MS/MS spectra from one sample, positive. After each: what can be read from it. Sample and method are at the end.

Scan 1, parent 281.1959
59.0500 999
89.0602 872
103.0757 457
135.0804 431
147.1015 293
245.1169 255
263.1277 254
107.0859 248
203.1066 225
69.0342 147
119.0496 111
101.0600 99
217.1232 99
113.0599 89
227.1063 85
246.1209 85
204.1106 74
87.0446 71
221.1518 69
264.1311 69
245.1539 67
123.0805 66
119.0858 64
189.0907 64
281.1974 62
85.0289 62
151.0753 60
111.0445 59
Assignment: Low-mass fragments fit 103.0757 C5H11O2+, 89.0602 C4H9O2+, 69.0342 C4H5O+. Possible markers: 89.0602 (polyethylene glycol unit). tR 1.9 min.

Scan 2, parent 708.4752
89.0603 999 C4H9O2+
133.0860 408 C6H13O3+
59.0500 327 C3H7O+
87.0446 213 C4H7O2+
103.0757 145 C5H11O2+
177.1121 128 C8H17O4+
101.0602 115 C5H9O2+
147.1014 101 C7H15O3+
73.0292 77 C3H5O2+
103.0393 76 C4H7O3+
708.4675 66
191.1275 58 C9H19O4+
117.0548 42 C5H9O3+
Assignment: C32H70NO15+; most likely C32H66O15 as [M+NH4]+. No structure assigned. Estimated probability 0.84. tR 1.8 min.

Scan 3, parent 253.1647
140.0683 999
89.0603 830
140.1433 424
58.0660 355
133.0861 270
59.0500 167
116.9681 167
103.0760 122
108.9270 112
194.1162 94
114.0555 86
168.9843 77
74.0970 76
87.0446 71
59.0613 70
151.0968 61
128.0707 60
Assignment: C11H25O6+; most likely C11H24O6 as [M+H]+. No structure assigned. tR 1.8 min.

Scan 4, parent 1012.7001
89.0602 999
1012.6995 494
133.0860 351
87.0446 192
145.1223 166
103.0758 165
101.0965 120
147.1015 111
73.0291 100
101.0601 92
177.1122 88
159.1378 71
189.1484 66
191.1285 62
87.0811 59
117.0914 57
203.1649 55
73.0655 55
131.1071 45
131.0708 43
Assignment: Low-mass fragments fit 133.0860 C6H13O3+, 117.0914 C6H13O2+, 103.0758 C5H11O2+, 101.0965 C6H13O+, 101.0601 C5H9O2+, 89.0602 C4H9O2+, 87.0811 C5H11O+, 87.0446 C4H7O2+, 73.0655 C4H9O+, 73.0291 C3H5O2+. Possible markers: 133.0860 (polyethylene glycol unit), 89.0602 (polyethylene glycol unit). tR 2.0 min.

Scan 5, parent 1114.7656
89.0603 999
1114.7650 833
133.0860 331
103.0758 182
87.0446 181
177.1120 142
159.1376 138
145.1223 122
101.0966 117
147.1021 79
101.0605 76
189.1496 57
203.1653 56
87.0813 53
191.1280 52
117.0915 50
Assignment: Low-mass fragments fit 147.1021 C7H15O3+, 145.1223 C8H17O2+, 133.0860 C6H13O3+, 117.0915 C6H13O2+, 103.0758 C5H11O2+, 101.0966 C6H13O+, 101.0605 C5H9O2+, 89.0603 C4H9O2+, 87.0813 C5H11O+, 87.0446 C4H7O2+. Possible markers: 133.0860 (polyethylene glycol unit), 89.0603 (polyethylene glycol unit). tR 2.0 min.

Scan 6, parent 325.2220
99.0445 999 C5H7O2+
89.0603 824 C4H9O2+
268.9948 643
116.1072 545
59.0500 487 C3H7O+
249.1935 366
133.0860 323 C6H13O3+ loss of C9H20O4
325.2246 299 C15H33O7+ precursor
103.0758 268 C5H11O2+
74.0608 217
147.1015 204 C7H15O3+ loss of C8H18O4
205.0236 154
250.1968 95
101.0602 94 C5H9O2+
72.0815 93
191.1276 91 C9H19O4+ loss of C6H14O3
221.1624 79
169.0049 76
100.0480 74
87.0445 70 C4H7O2+
171.0019 59
98.0970 56
266.1509 54
58.0659 50
85.0290 46 C4H5O2+
71.0499 45 C4H7O+
Assignment: Tentative composition C15H33O7+. Another ion of the same compound would help confirm this. Estimated probability 0.85. tR 1.8 min.

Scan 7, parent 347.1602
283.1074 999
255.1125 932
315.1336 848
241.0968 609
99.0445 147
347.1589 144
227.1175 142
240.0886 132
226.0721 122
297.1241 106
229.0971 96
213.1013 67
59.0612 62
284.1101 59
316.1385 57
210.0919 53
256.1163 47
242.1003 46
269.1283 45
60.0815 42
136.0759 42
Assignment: C18H23N2O5+; most likely C18H22N2O5 as [M+H]+. No structure assigned. tR 1.9 min.

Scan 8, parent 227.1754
100.1125 999 C6H14N+ loss of C6H9NO2
210.1851 524
227.1752 421 C12H23N2O2+ precursor
209.1649 213 C12H21N2O+ loss of H2O
168.0766 102
83.0861 78 C6H11+ loss of C6H12N2O2
136.0506 61
95.0860 57 C7H11+ loss of C5H12N2O2
58.0660 48 C3H8N+ loss of C9H15NO2
81.0705 44 C6H9+ loss of C6H14N2O2
84.9602 42
Assignment: C12H23N2O2+; most likely C12H22N2O2 as [M+H]+. No structure assigned. Estimated probability 0.70. tR 1.8 min.
Possible structures for C12H22N2O2 [M+H]+ (probability): 1,8-diazacyclotetradecane-2,7-dione, O=C1CCCCC(=O)NCCCCCCN1, p=0.16; none of these, p=0.84

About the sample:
Species: Homo sapiens
Mass spectrometer: Q-Exactive MS
Study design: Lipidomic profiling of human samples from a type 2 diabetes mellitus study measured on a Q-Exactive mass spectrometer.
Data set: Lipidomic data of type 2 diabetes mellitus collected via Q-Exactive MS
